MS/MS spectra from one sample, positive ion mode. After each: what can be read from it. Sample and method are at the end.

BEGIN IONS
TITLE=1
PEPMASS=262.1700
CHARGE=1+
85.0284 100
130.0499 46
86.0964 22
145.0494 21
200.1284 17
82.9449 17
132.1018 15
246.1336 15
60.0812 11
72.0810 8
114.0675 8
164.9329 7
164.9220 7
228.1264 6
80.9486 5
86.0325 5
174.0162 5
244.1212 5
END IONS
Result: Fragments with one fitting formula: 86.0964 C5H12N+, 72.0810 C4H10N+, 60.0812 C3H10N+. Observed at 0.4 min.

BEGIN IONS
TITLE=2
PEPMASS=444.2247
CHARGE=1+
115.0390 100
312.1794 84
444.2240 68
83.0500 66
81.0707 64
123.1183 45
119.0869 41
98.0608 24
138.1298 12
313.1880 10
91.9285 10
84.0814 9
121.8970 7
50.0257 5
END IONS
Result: Fragments with one fitting formula: 115.0390 C5H7O3+, 98.0608 C5H8NO+, 84.0814 C5H10N+, 83.0500 C5H7O+, 81.0707 C6H9+. Candidate ion formulas, none certain: C21H34NO9+, score 0.09. Observed at 4.0 min.

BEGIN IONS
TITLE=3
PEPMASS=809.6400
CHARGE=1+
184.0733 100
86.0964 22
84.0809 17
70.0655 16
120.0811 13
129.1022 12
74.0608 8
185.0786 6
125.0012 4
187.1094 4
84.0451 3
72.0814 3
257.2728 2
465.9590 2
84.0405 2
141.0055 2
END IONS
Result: Fragments with one fitting formula: 120.0811 C8H10N+, 86.0964 C5H12N+, 84.0809 C5H10N+, 74.0608 C3H8NO+, 70.0655 C4H8N+. Observed at 4.0 min.

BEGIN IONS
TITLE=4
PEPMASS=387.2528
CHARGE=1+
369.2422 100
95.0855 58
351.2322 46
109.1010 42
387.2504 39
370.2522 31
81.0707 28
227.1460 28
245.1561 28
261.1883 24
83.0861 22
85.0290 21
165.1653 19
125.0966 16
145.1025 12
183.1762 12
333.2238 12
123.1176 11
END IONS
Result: Best ion formula, uncertain: C24H35O4+. Observed at 4.2 min.
Peaks:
  m/z 81.0707 C6H9+
  m/z 83.0861 C6H11+
  m/z 85.0290 C4H5O2+
  m/z 95.0855 C7H11+
  m/z 109.1010 C8H13+
  m/z 123.1176 C9H15+
  m/z 125.0966 C8H13O+
  m/z 351.2322 C24H31O2+ (loss of 2 H2O)
  m/z 369.2422 C24H33O3+ (loss of H2O)
  m/z 370.2522 C24H34O3+•
  m/z 387.2504 C24H35O4+ precursor
Ranked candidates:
  CC(CCC(=O)O)C1CCC2C3C(=O)C(O)C4CC(O)CCC4(C)C3CC(O)C12C as [M+H-2H2O]+: 7%
  7alpha,12alpha-dihydroxy-3-oxochol-4-en-24-oate, CC(CCC(=O)O)C1CCC2C3C(O)CC4=CC(=O)CCC4(C)C3CC(O)C12C as [M+H-H2O]+: 6%
  CC(CCC(=O)O)C1CCC2C3C(O)CC4CC(O)CCC4(C)C3C(=O)C(O)C12C as [M+H-2H2O]+: 3%
  other: 84%

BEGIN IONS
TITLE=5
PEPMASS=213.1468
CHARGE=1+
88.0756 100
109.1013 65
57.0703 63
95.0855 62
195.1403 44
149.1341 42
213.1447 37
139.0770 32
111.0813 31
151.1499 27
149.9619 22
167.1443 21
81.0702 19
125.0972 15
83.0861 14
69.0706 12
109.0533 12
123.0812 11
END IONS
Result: Best ion formula, uncertain: C12H21O3+. A better scan would help confirm this. Observed at 4.5 min.

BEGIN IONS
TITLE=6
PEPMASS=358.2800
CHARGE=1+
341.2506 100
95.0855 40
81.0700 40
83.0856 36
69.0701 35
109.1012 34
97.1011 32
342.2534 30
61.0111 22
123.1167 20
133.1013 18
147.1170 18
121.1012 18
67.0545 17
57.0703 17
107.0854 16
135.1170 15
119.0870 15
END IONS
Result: Fragments with one fitting formula: 147.1170 C11H15+, 135.1170 C10H15+, 133.1013 C10H13+, 123.1167 C9H15+, 121.1012 C9H13+, 109.1012 C8H13+, 107.0854 C8H11+, 97.1011 C7H13+, 95.0855 C7H11+, 83.0856 C6H11+, 81.0700 C6H9+, 69.0701 C5H9+, 67.0545 C5H7+, 57.0703 C4H9+. Observed at 5.0 min.

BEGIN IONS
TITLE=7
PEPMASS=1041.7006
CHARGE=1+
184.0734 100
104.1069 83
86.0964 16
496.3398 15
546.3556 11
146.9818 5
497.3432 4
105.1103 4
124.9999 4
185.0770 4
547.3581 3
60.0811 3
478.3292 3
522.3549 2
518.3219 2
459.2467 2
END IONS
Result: Fragments with one fitting formula: 104.1069 C5H14NO+, 86.0964 C5H12N+. Observed at 5.1 min.

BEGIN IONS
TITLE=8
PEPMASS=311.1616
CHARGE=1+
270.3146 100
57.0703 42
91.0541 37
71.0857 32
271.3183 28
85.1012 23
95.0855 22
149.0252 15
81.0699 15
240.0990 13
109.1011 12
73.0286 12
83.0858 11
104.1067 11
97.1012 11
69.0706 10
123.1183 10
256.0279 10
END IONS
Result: Best ion formula, uncertain: C20H23O3+. This spectrum alone may not be enough to confirm it. Observed at 5.3 min.
Peaks:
  m/z 57.0703 C4H9+
  m/z 69.0706 C5H9+
  m/z 71.0857 C5H11+
  m/z 73.0286 C3H5O2+
  m/z 81.0699 C6H9+
  m/z 83.0858 C6H11+
  m/z 85.1012 C6H13+
  m/z 91.0541 C7H7+
  m/z 95.0855 C7H11+
  m/z 97.1012 C7H13+
  m/z 109.1011 C8H13+

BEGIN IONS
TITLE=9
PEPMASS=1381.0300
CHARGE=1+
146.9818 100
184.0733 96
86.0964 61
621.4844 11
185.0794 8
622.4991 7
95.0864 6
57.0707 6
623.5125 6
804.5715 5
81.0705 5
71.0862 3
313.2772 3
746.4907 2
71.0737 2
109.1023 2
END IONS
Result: Fragments with one fitting formula: 95.0864 C7H11+, 86.0964 C5H12N+, 81.0705 C6H9+, 57.0707 C4H9+. Observed at 5.8 min.

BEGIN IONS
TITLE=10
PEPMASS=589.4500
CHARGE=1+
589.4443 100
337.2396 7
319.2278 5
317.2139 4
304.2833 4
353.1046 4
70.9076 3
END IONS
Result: Best ion formula, uncertain: C36H61O6+. A better scan would help confirm this. Observed at 6.0 min.

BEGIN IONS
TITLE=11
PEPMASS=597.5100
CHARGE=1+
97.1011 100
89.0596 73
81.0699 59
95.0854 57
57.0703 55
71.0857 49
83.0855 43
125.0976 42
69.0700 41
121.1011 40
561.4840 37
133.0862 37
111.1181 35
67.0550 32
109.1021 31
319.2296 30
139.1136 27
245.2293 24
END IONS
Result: Ion formula C36H69O6+; adduct and structure open. A better scan would help confirm this. Observed at 6.0 min.
Peaks:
  m/z 57.0703 C4H9+
  m/z 67.0550 C5H7+
  m/z 69.0700 C5H9+
  m/z 71.0857 C5H11+
  m/z 81.0699 C6H9+
  m/z 83.0855 C6H11+
  m/z 95.0854 C7H11+
  m/z 97.1011 C7H13+
  m/z 109.1021 C8H13+
  m/z 121.1011 C9H13+
  m/z 561.4840 C36H65O4+ (loss of 2 H2O)
Ranked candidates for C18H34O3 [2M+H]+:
  FA 18:1+1O, CCCCCCCCC1OC1CCCCCCCC(=O)O: 30%
  5-Hexyltetrahydro-2-furanoctanoic acid, CCCCCCC1CCC(CCCCCCCC(=O)O)O1: 3%
  8-(6-pentyloxan-2-yl)octanoic acid, CCCCCC1CCCC(CCCCCCCC(=O)O)O1: 3%
  other: 64%

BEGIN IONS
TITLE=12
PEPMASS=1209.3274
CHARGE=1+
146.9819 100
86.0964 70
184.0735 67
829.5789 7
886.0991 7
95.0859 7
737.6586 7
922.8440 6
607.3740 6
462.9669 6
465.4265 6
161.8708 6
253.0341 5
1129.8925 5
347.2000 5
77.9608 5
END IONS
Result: Fragments with one fitting formula: 95.0859 C7H11+, 86.0964 C5H12N+. Observed at 6.5 min.

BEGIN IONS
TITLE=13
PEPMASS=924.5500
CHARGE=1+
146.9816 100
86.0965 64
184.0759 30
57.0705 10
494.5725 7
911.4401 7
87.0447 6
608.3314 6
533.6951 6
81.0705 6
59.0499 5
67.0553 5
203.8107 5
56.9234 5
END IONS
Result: Fragments with one fitting formula: 87.0447 C4H7O2+, 86.0965 C5H12N+, 81.0705 C6H9+, 67.0553 C5H7+, 59.0499 C3H7O+, 57.0705 C4H9+. Observed at 6.9 min.

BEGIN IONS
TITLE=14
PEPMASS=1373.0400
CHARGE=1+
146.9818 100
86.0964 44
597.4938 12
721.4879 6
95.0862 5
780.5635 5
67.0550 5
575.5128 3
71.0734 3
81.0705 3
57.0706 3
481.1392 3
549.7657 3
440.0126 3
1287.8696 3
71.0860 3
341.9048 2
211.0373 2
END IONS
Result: Fragments with one fitting formula: 95.0862 C7H11+, 86.0964 C5H12N+. Observed at 7.4 min.

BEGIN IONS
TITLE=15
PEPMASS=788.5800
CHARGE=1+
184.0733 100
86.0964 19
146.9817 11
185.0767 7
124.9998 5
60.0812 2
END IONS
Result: Best ion formula, uncertain: C43H83NO9P+. Observed at 7.5 min.
Peaks:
  m/z 86.0964 C5H12N+
  m/z 124.9998 C2H6O4P+
  m/z 184.0733 C5H15NO4P+

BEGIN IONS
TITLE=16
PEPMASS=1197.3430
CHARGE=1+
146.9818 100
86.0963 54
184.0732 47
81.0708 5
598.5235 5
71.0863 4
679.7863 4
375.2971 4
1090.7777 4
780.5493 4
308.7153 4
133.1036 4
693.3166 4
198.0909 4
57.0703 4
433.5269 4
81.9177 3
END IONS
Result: Fragments with one fitting formula: 86.0963 C5H12N+, 81.0708 C6H9+. Observed at 7.5 min.

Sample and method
Organism: Homo sapiens
Acquired on: Q Exactive
Preparation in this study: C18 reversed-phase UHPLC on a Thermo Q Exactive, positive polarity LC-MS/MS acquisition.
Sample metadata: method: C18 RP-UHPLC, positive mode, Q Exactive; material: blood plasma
Study: ONR HumanStudy
